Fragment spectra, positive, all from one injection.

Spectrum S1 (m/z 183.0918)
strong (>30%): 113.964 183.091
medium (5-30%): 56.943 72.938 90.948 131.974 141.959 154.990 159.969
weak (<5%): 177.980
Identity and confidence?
Likely inorganic or metal-containing ion. Observed at 168 s.

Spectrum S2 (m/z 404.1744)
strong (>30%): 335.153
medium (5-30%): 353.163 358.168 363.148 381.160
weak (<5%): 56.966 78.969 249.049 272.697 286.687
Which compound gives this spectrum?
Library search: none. Formula candidates: C18H30NO7S+ 0.36; C21H27ClN3O3+ 0.12. Mass differences fit CH2O2 to 358.168. Observed at 362 s.

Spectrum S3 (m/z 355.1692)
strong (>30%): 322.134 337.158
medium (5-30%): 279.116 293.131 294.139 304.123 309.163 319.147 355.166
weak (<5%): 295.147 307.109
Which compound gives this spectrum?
Main product ions: 337.158 C25H21O+, 319.147 C25H19+, 309.163 C24H21+, 279.116 C22H15+. [M+H]+ of C25H22O2; best candidate, uncertain: Cc1ccc2c(C(=O)O)c(C)c(C)c(-c3ccc4ccccc4c3)c2c1C. Observed at 407 s.
Ranked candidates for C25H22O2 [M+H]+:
0.56 Cc1ccc2c(C(=O)O)c(C)c(C)c(-c3ccc4ccccc4c3)c2c1C
0.44 something else

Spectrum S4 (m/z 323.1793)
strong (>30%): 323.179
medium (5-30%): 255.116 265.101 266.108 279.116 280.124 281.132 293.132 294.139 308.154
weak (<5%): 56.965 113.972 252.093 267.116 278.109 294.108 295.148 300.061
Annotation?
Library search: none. Formula candidates: C25H23+ 0.76; C17H27N2O2S+ 0.12. Assuming C25H23+: peaks explained: 295.148 C23H19+, 293.132 C23H17+, 281.132 C22H17+, 279.116 C22H15+, 265.101 C21H13+, 255.116 C20H15+. Mass differences fit C2H4 to 295.148, C3H6 to 281.132, C5H8 to 255.116. Observed at 458 s.

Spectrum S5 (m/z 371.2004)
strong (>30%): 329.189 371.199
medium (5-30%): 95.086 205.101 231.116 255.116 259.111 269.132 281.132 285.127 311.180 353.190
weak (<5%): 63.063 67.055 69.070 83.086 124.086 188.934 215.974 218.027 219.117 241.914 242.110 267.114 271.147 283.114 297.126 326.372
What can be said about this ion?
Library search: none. Formula candidates: C26H27O2+ 0.87. Assuming C26H27O2+: assigned ions: 329.189 C24H25O+, 311.180 C24H23+. Mass differences fit H2O to 353.190, C2H2O to 329.189, C2H4O2 to 311.180. Observed at 478 s.

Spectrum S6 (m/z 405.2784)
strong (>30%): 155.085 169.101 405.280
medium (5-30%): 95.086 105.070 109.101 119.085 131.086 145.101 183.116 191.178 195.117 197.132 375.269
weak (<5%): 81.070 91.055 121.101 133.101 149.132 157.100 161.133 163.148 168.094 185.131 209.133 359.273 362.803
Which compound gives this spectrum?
Assigned ions: 169.101 C13H13+, 155.085 C12H11+. Best ion formula, uncertain: C28H37O2+. Observed at 492 s.

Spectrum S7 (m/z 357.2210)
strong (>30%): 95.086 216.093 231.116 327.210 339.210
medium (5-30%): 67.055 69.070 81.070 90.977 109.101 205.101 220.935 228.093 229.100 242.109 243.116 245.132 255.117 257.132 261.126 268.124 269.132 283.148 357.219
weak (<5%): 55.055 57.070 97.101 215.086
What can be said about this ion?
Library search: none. Formula candidates: C26H29O+ 0.55; C18H33N2O3S+ 0.45. Assuming C26H29O+: fragment formulas: 339.210 C26H27+, 327.210 C25H27+, 231.116 C18H15+, 95.086 C7H11+. Mass differences fit H2O to 339.210, CH2O to 327.210. Observed at 504 s.

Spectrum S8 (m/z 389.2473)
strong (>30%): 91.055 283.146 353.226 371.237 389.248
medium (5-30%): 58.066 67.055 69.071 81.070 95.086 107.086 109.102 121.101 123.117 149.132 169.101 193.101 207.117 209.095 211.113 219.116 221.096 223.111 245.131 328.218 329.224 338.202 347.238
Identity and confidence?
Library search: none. Formula candidates: C27H33O2+ 0.68; C19H37N2O4S+ 0.30. Assuming C27H33O2+: main product ions: 371.237 C27H31O+, 353.226 C27H29+, 95.086 C7H11+, 91.055 C7H7+. Mass differences fit H2O to 371.237, 2 H2O to 353.226, C2H2O to 347.238. Observed at 513 s.

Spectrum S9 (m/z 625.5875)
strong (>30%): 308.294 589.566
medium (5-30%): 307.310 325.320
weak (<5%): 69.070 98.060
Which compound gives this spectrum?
Fragments: 589.566 C38H73N2O2+, 308.294 C20H38NO+. Tentatively CCCCCCC(O)CCCCCCCCCCC(=O)NCCNC(=O)CCCCCCCCCCC(O)CCCCCC or a related isomer (C38H76N2O4, [M+H]+). Likely class: Fatty Acyls. Observed at 526 s.
Ranked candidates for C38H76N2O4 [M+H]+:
0.54 CCCCCCC(O)CCCCCCCCCCC(=O)NCCNC(=O)CCCCCCCCCCC(O)CCCCCC
0.46 something else

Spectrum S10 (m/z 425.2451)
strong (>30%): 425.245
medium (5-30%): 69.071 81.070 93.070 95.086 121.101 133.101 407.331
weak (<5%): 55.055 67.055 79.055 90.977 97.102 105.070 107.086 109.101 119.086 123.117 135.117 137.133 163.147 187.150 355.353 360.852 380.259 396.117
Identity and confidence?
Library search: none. No formula scored well. Small ions: 95.086 C7H11+, 93.070 C7H9+, 81.070 C6H9+. Observed at 528 s.

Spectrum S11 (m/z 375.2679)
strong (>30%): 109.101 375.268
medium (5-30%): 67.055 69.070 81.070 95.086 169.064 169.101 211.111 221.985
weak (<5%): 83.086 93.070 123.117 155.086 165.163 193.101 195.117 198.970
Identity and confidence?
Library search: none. Formula candidates: C27H35O+ 0.80. Assuming C27H35O+: fragment formulas: 211.111 C15H15O+, 169.101 C13H13+, 109.101 C8H13+, 95.086 C7H11+, 81.070 C6H9+, 67.055 C5H7+. Observed at 549 s.

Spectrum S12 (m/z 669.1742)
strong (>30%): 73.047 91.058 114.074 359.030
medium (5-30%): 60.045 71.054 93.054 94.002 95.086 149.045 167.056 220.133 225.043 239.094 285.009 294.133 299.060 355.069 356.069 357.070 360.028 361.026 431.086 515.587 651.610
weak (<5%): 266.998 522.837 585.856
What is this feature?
Likely siloxane background ion. Observed at 567 s.

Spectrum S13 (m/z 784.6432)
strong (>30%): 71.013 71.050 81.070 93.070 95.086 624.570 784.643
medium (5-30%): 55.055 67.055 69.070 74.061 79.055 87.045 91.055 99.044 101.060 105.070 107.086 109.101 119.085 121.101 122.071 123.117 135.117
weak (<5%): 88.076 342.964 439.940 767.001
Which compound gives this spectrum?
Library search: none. No formula scored well. Small ions: 93.070 C7H9+, 81.070 C6H9+, 71.050 C4H7O+. Observed at 668 s.

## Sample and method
Acquired on: Q Exactive Plus
Sample metadata: method: C18 reverse phase, positive mode, Q Exactive Plus; material: backyard soil; extract: methanol/dichloromethane/ethyl acetate/acetonitrile 1:1:1:1; setting: city: Ladera Ranch; state: CA
Project: Universtiy of Oklahoma USA soils 2019
